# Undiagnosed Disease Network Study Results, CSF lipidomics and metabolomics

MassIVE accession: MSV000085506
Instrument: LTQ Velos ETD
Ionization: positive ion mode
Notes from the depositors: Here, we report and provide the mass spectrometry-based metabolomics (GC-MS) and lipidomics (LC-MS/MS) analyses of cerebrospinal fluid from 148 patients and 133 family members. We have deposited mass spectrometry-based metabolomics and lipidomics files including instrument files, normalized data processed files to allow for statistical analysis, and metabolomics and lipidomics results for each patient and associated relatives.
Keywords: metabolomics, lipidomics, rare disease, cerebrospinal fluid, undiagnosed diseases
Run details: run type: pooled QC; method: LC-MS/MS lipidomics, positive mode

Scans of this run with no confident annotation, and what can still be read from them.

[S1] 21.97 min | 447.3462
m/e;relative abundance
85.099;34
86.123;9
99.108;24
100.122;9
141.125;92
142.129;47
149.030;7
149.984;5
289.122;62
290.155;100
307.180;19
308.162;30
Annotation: Best ion formula, uncertain: C28H47O4+. Some main peaks are unassigned, so the spectrum may be mixed.

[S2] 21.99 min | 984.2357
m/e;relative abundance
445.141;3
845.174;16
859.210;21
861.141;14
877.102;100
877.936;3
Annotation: Reads as siloxane background ion. A better scan would help confirm this.

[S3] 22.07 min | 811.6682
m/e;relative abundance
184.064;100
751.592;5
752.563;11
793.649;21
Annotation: Likely the lipid SM 42:3;O2 (C47H91N2O6P, [M+H]+). A better scan would help confirm this.

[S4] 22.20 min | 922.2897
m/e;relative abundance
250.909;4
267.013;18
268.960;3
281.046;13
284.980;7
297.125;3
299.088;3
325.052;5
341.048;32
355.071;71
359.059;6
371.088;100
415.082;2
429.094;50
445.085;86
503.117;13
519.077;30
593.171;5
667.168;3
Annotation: Reads as siloxane background ion. A better scan would help confirm this.

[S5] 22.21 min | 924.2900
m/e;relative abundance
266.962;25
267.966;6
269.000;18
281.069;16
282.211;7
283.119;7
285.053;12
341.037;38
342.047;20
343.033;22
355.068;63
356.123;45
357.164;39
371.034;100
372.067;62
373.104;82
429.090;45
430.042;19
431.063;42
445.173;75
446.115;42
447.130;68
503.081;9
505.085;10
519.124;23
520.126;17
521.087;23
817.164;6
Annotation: Reads as siloxane background ion. A better scan would help confirm this.

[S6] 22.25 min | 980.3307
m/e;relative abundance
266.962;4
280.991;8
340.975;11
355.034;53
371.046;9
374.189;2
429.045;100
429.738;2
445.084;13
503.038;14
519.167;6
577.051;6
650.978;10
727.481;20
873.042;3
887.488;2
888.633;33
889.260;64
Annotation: Reads as siloxane background ion. A better scan would help confirm this.

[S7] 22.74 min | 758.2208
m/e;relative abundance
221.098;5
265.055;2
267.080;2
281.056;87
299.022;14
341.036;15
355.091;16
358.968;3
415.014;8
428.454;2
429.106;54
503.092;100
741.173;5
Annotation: Reads as siloxane background ion. A better scan would help confirm this.

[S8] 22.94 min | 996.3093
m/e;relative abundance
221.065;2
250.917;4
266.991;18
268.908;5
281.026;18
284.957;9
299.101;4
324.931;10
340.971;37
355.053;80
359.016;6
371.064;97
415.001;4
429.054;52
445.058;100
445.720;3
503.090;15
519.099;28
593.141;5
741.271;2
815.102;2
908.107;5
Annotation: Reads as siloxane background ion. A better scan would help confirm this.

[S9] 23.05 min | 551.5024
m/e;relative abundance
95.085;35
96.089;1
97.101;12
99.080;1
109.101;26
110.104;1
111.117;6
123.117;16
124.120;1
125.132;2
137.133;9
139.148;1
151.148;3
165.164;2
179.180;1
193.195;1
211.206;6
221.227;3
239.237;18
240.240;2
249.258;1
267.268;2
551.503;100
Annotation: Ion formula C35H67O4+; adduct and structure open. Likely class: Glycerolipids.
Peaks:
551.503 C35H67O4+ (precursor)
267.268 C18H35O+
239.237 C16H31O+
221.227 C16H29+
211.206 C14H27O+
165.164 C12H21+
151.148 C11H19+
137.133 C10H17+
125.132 C9H17+
123.117 C9H15+
111.117 C8H15+
109.101 C8H13+
97.101 C7H13+
95.085 C7H11+

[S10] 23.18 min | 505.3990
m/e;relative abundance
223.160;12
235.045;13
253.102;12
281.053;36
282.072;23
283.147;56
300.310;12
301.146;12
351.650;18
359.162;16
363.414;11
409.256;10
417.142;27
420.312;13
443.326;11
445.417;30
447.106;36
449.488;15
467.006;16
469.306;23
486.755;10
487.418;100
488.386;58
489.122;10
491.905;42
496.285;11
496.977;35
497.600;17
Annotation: Best ion formula, uncertain: C30H53N2O4+. A better scan would help confirm this.

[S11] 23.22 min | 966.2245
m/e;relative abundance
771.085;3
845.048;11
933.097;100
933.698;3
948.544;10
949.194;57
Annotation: Reads as siloxane background ion. A better scan would help confirm this.

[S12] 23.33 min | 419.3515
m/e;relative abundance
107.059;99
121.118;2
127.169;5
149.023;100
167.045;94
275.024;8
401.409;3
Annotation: Best ion formula, uncertain: C27H47O3+. A better scan would help confirm this. Some main peaks are unassigned, so the spectrum may be mixed.

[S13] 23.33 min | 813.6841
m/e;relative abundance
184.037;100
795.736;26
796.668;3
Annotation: Tentatively the lipid SM 42:2;O2 (C47H93N2O6P, [M+H]+). A better scan would help confirm this.
Peaks:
184.037 C4H11NO5P+

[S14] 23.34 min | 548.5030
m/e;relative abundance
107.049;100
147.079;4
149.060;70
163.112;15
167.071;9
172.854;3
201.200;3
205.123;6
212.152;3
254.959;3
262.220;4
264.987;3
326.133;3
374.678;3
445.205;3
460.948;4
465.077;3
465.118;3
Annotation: Likely Irganox 1076, CCCCCCCCCCCCCCCCCCOC(=O)CCc1cc(C(C)(C)C)c(O)c(C(C)(C)C)c1 or a close isomer (C35H62O3, [M+NH4]+).
Peaks:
205.123 C13H17O2+
167.071 C9H11O3+
163.112 C11H15O+
149.060 C9H9O2+
107.049 C7H7O+
Candidates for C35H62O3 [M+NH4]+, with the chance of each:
Irganox 1076, CCCCCCCCCCCCCCCCCCOC(=O)CCc1cc(C(C)(C)C)c(O)c(C(C)(C)C)c1, p=0.80
something else, p=0.20

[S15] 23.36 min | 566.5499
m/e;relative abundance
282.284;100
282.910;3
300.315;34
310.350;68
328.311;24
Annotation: Best ion formula, uncertain: C36H72NO3+. Some main peaks are unassigned, so the spectrum may be mixed.

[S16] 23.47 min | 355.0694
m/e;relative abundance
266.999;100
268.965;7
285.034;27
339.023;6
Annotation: Reads as siloxane background ion. A better scan would help confirm this.

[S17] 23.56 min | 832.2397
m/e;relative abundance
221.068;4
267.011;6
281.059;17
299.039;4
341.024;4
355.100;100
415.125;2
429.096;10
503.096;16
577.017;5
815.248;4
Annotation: Reads as siloxane background ion. A better scan would help confirm this.

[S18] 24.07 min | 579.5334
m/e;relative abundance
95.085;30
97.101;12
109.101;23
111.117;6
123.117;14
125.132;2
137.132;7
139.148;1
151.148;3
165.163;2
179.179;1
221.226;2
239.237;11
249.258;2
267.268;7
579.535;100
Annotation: Best ion formula, uncertain: C37H71O4+.
Peaks:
579.535 C37H71O4+ (precursor)
267.268 C18H35O+
249.258 C18H33+
239.237 C16H31O+
221.226 C16H29+
165.163 C12H21+
151.148 C11H19+
137.132 C10H17+
125.132 C9H17+
123.117 C9H15+
111.117 C8H15+
109.101 C8H13+
97.101 C7H13+
95.085 C7H11+

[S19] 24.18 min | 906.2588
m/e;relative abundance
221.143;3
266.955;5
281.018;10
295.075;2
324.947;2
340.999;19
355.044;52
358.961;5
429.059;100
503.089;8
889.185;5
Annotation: Reads as siloxane background ion. A better scan would help confirm this.
